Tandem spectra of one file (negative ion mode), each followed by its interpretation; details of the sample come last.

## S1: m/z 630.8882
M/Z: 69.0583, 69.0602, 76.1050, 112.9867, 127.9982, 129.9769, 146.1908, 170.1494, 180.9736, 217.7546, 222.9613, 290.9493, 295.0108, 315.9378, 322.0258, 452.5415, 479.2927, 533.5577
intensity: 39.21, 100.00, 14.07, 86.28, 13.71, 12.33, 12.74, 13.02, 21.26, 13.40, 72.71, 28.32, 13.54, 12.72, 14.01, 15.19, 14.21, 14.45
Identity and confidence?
Reads as inorganic or metal-containing ion. This scan alone may not settle the call. (p = 0.78). It comes off at 31.7 min. Energy setting: 30.

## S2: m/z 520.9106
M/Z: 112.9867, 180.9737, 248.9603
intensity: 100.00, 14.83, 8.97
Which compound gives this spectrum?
Reads as inorganic or metal-containing ion. (p = 0.80). It comes off at 31.7 min. Energy setting: 30.

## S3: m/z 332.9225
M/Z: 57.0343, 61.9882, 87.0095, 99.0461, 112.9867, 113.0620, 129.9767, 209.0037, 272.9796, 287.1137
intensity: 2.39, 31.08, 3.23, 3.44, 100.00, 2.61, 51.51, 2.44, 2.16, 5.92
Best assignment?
Reads as inorganic or metal-containing ion. (p = 0.80) The spectrum may be mixed. It comes off at 31.7 min. Energy setting: 30.

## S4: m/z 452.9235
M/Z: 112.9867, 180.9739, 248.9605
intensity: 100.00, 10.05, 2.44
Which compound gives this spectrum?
Reads as salt cluster ion (C7H7O14Na6-). (p = 0.96). It comes off at 31.7 min. Energy setting: 30.

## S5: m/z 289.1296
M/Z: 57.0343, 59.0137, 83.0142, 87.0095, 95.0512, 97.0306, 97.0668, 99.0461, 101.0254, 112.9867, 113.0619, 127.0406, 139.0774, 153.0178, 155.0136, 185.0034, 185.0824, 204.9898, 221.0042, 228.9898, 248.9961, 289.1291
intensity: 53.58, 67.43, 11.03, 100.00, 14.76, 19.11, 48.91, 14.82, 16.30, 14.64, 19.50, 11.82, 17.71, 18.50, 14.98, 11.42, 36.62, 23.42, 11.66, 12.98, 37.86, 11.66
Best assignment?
Tentative composition C13H21O7-. (p = 0.72). It comes off at 31.7 min. Energy setting: 30.
Peak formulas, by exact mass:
  m/z 289.1291 C13H21O7- precursor
  m/z 185.0824 C9H13O4-
  m/z 139.0774 C8H11O2-
  m/z 127.0406 C6H7O3-
  m/z 113.0619 C6H9O2-
  m/z 101.0254 C4H5O3-
  m/z 99.0461 C5H7O2-
  m/z 97.0668 C6H9O-
  m/z 97.0306 C5H5O2-
  m/z 95.0512 C6H7O-
  m/z 87.0095 C3H3O3-
  m/z 83.0142 C4H3O2-
  m/z 59.0137 C2H3O2-
  m/z 57.0343 C3H5O-

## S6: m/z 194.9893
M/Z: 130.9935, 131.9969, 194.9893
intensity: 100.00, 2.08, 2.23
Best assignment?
Formula candidates: C5H8O4PS- 0.08. It comes off at 31.7 min. Energy setting: 30.

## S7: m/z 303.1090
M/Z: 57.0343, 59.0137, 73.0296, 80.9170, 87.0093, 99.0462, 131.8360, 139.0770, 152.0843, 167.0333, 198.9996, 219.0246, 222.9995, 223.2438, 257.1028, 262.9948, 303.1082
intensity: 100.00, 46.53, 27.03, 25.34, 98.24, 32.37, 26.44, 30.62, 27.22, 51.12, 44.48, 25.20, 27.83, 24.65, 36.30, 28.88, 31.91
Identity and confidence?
Tentative composition C13H19O8-. (p = 0.65). It comes off at 31.8 min. Energy setting: 30.
Peak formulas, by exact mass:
  m/z 303.1082 C13H19O8- precursor
  m/z 257.1028 C12H17O6-
  m/z 152.0843 C9H12O2-•
  m/z 139.0770 C8H11O2-
  m/z 99.0462 C5H7O2-
  m/z 87.0093 C3H3O3-
  m/z 73.0296 C3H5O2-
  m/z 59.0137 C2H3O2-
  m/z 57.0343 C3H5O-

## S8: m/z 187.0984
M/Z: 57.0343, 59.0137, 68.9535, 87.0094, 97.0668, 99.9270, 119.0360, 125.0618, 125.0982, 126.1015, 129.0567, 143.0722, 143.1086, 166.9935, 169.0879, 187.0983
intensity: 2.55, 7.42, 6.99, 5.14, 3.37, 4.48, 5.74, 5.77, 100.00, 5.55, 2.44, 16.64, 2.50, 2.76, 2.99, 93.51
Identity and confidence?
Tentative composition C9H15O4-. The call may need more than this one scan. (p = 0.63). It comes off at 31.7 min. Energy setting: 30.
Peak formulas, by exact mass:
  m/z 187.0983 C9H15O4- precursor
  m/z 143.0722 C7H11O3-
  m/z 125.0982 C8H13O-
  m/z 125.0618 C7H9O2-
  m/z 119.0360 C4H7O4-
  m/z 87.0094 C3H3O3-
  m/z 59.0137 C2H3O2-

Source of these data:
Species: Homo sapiens
Instrument: Thermo Q Exactive Orbitrap
Study design: Untargeted lipidomics of MiaPaCa-2 pancreatic cancer cells compared between control and cystine limitation stress adapted (CLSA) cells. The study asks how chronic cystine limitation reprograms lipid metabolism.
Sample metadata: strain: MiaPaCa-2; extract: methanol/MTBE/water lipid extraction (upper MTBE phase); material: pancreatic cancer cells; chromatography: Reversed phase; Cadenza CD-C18 HPLC column (3.0 μm) 2.0 mm i.d. x 150 mm length (Imtakt, CD025)
Title: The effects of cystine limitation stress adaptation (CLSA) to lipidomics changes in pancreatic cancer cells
